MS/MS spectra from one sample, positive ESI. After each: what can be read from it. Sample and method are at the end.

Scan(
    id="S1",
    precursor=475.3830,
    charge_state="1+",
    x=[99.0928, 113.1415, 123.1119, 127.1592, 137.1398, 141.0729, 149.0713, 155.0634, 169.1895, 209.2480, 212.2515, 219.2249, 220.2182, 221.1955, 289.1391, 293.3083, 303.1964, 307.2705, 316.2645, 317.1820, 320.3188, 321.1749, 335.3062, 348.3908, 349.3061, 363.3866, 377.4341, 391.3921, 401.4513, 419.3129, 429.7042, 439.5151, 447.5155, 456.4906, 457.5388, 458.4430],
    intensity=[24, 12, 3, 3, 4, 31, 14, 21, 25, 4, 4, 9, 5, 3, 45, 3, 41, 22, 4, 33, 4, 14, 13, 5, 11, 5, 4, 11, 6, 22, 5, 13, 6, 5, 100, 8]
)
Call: Best ion formula, uncertain: C30H51O4+. A better scan would help confirm this. Much of the strong signal is not assigned to this ion. RT 61.4 min.

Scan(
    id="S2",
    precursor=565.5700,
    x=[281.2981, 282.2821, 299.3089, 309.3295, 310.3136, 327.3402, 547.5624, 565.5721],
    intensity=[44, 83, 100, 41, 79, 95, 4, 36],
    assignment=["C18H37N2+", "C18H36NO+", "C18H39N2O+", "C20H41N2+", "C20H40NO+", "C20H43N2O+", "C36H71N2O+ (H2O lost)", "C36H73N2O2+ precursor"]
)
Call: [M+H]+ of C36H72N2O2; probably N-[2-(hexadecanoylamino)ethyl]octadecanamide, CCCCCCCCCCCCCCCCCC(=O)NCCNC(=O)CCCCCCCCCCCCCCC or a near isomer. RT 62.3 min.
Possible structures for C36H72N2O2 [M+H]+ (probability): N-[2-(hexadecanoylamino)ethyl]octadecanamide, CCCCCCCCCCCCCCCCCC(=O)NCCNC(=O)CCCCCCCCCCCCCCC: 72%; none of these: 28%

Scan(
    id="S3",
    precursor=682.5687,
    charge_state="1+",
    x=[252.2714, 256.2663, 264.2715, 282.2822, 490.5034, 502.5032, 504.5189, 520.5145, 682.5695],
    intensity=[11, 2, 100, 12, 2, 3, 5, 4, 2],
    assignment=["C17H34N+", "", "C18H34N+", "C18H36NO+", "", "", "C34H66NO+ (C6H10O6 lost)", "C34H66NO2+ (C6H10O5 lost)", "C40H76NO7+ precursor"]
)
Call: Probably HexCer 34:1;O2, C40H77NO8, as [M+H-H2O]+. RT 61.4 min.

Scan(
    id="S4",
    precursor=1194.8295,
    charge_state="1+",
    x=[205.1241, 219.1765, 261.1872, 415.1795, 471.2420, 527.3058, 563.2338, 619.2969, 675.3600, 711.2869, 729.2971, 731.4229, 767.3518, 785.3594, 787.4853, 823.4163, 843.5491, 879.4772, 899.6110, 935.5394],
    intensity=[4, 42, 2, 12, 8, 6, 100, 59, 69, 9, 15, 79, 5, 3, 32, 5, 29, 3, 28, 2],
    assignment=["C13H17O2+", "C15H23O+", "", "C23H27O7+", "", "", "", "", "C40H51O9+", "", "C41H45O12+", "C44H59O9+", "", "", "C48H67O9+", "", "C52H75O9+", "", "C56H83O9+", ""]
)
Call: Best ion formula, uncertain: C73H112NO12+. RT 63.1 min.

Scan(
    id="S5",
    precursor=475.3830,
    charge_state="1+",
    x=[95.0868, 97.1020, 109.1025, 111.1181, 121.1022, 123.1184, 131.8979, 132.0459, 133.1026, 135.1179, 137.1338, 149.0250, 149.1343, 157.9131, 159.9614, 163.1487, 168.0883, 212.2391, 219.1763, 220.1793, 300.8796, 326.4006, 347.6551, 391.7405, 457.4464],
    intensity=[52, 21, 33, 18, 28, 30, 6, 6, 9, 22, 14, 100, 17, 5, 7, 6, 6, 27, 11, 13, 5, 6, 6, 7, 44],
    assignment=["C7H11+", "C7H13+", "C8H13+", "C8H15+", "C9H13+", "C9H15+", "", "", "C10H13+", "C10H15+", "C10H17+", "C8H5O3+", "C11H17+", "", "", "C12H19+", "", "", "C15H23O+", "", "", "", "", "", ""]
)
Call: Ion C30H51O4+, likely [M+H]+ of C30H50O4; structure open. RT 61.4 min.

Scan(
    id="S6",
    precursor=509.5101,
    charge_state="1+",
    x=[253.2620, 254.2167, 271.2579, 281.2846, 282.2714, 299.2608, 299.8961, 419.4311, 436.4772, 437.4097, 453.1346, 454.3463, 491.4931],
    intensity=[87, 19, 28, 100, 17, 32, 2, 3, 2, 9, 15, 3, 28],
    assignment=["", "C15H28NO2+", "", "C19H37O+", "", "", "", "", "", "C27H53N2O2+ (C5H12 lost)", "", "", "C32H63N2O+ (H2O lost)"]
)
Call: Ion C32H65N2O2+, likely [M+H]+ of C32H64N2O2; structure open. Class: Fatty Acyls. A better scan would help confirm this. RT 62.5 min.
Possible structures for C32H64N2O2 [M+H]+ (probability): N-[2-(tetradecanoylamino)ethyl]hexadecanamide, CCCCCCCCCCCCCCCC(=O)NCCNC(=O)CCCCCCCCCCCCC: 45%; none of these: 55%

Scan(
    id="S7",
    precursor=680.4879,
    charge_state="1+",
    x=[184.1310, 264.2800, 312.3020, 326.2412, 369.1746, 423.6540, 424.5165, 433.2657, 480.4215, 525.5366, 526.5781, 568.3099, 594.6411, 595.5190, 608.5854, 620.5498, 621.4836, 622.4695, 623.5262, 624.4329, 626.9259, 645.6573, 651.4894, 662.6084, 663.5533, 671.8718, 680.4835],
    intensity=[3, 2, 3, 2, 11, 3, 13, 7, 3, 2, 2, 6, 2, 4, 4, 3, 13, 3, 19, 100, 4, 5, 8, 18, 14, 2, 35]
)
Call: Best ion formula, uncertain: C42H67NO4P+. This ion alone may not settle the call. RT 61.3 min.

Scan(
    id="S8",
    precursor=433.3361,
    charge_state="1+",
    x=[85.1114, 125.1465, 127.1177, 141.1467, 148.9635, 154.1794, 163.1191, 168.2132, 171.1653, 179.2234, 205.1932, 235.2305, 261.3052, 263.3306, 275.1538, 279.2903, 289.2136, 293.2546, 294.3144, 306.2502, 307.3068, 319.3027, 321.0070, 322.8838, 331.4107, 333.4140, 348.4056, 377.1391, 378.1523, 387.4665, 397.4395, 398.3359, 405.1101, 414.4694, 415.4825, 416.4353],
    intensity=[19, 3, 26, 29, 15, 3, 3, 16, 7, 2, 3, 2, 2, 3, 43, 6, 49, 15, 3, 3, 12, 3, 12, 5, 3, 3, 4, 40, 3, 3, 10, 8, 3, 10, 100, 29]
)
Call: Best ion formula, uncertain: C27H45O4+. A better scan would help confirm this. Much of the strong signal is not assigned to this ion. RT 62.0 min.

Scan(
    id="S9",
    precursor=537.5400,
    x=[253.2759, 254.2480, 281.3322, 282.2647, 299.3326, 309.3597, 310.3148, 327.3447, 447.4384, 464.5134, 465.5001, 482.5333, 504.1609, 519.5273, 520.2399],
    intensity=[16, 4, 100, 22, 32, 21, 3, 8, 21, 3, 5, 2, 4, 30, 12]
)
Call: Composition C34H69N2O2+; not identified further. A better scan would help confirm this. RT 62.2 min.

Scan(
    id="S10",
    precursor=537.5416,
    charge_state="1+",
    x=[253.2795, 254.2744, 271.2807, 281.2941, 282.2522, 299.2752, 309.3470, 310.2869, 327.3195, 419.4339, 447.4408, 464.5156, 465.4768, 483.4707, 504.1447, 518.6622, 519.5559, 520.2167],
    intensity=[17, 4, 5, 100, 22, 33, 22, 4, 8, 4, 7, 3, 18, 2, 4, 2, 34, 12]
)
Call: Composition C34H69N2O2+; not identified further. A better scan would help confirm this. RT 61.1 min.

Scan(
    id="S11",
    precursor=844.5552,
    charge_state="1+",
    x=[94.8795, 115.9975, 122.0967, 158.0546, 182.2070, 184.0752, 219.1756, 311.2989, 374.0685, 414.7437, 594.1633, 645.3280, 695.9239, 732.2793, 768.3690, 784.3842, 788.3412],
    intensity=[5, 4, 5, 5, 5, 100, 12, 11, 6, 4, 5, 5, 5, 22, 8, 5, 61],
    assignment=["", "", "C8H12N+", "", "", "C5H15NO4P+", "C15H23O+", "C20H39O2+", "", "", "", "C35H50O9P+ (C13H29N lost)", "", "", "", "", ""]
)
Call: Best ion formula, uncertain: C48H79NO9P+. A better scan would help confirm this. RT 61.8 min.

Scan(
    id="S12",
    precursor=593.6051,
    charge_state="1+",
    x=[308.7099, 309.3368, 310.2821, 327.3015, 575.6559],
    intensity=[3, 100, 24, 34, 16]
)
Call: Composition C38H77N2O2+; not identified further. A better scan would help confirm this. RT 62.8 min.

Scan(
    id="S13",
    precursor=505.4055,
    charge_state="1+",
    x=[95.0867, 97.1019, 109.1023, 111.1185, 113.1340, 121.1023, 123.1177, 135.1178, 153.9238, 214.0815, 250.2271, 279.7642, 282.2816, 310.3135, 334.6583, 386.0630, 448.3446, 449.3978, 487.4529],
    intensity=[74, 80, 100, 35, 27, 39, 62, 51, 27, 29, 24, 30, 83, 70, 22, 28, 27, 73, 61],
    assignment=["C7H11+", "C7H13+", "C8H13+", "C8H15+", "C8H17+", "C9H13+", "C9H15+", "C10H15+", "", "", "", "", "C18H36NO+", "C20H40NO+ (C10H13NO3 lost)", "", "", "C27H46NO4+ (C3H7N lost)", "", ""]
)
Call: Best ion formula, uncertain: C30H53N2O4+. A better scan would help confirm this. RT 61.0 min.

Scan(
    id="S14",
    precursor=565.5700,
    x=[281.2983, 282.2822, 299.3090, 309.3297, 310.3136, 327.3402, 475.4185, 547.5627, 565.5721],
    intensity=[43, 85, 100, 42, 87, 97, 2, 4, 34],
    assignment=["C18H37N2+", "C18H36NO+", "C18H39N2O+", "C20H41N2+", "C20H40NO+", "C20H43N2O+", "", "", "C36H73N2O2+ precursor"]
)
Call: [M+H]+ of C36H72N2O2; probably N-[2-(hexadecanoylamino)ethyl]octadecanamide, CCCCCCCCCCCCCCCCCC(=O)NCCNC(=O)CCCCCCCCCCCCCCC or a near isomer. RT 61.2 min.
Possible structures for C36H72N2O2 [M+H]+ (probability): N-[2-(hexadecanoylamino)ethyl]octadecanamide, CCCCCCCCCCCCCCCCCC(=O)NCCNC(=O)CCCCCCCCCCCCCCC: 72%; none of these: 28%

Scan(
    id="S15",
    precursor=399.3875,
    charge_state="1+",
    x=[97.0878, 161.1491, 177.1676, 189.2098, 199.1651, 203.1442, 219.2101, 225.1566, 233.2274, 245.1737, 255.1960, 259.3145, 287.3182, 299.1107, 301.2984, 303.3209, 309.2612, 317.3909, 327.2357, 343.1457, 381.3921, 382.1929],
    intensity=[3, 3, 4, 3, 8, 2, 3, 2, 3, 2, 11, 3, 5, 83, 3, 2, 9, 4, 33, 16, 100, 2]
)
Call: Best ion formula, uncertain: C25H51O3+. A better scan would help confirm this. Much of the strong signal is not assigned to this ion. RT 60.9 min.

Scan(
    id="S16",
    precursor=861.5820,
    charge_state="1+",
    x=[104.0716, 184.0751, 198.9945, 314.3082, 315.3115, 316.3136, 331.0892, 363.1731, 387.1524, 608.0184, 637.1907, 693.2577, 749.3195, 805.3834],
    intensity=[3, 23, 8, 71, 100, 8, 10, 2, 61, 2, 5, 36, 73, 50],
    assignment=["", "C5H15NO4P+", "", "C19H40NO2+", "C23H39+", "", "", "", "", "", "", "", "", ""]
)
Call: Tentatively the lipid PC 40:9;O (C48H78NO9P, [M+NH4]+). RT 61.1 min.

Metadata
Sample origin: Mus musculus
Instrument: LTQ Orbitrap Velos
Preparation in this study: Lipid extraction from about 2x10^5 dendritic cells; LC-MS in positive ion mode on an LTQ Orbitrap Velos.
Sample metadata: time: 0 h; material: dendritic cells; treatment: untreated; method: lipidomics, positive mode, LTQ Orbitrap Velos
Project: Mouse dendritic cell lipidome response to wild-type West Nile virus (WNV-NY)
